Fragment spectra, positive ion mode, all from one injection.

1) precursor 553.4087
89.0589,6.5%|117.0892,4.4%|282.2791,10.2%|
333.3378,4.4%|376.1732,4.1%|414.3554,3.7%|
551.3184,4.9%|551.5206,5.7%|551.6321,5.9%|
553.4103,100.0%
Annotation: Best ion formula, uncertain: C30H58NaO7+. Another ion of the same compound would help confirm this. Observed at 529 s.

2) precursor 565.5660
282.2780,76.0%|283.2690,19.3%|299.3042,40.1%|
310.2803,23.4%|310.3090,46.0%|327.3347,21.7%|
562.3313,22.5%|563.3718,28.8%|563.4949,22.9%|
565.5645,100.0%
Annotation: Best ion formula, uncertain: C36H73N2O2+. Observed at 533 s.

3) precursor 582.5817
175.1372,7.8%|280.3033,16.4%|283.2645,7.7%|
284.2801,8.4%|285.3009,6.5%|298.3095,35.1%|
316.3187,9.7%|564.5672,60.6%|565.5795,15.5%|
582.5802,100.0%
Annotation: Probably Cer 37:0;O2, C37H75NO3, as [M+H]+. Observed at 528 s.
Peak formulas, by exact mass: 298.3095 = C19H40NO+ | 316.3187 = C19H42NO2+ | 564.5672 = C37H74NO2+ (loss of H2O) | 582.5802 = C37H76NO3+ precursor

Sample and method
Source: Homo sapiens
Mass spectrometer: maXis
Study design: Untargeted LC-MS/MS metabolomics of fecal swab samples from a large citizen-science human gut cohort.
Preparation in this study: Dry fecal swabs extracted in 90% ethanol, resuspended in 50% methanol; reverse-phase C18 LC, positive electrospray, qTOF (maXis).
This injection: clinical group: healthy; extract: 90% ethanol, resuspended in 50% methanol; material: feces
Project: AmericanGut3K dataset
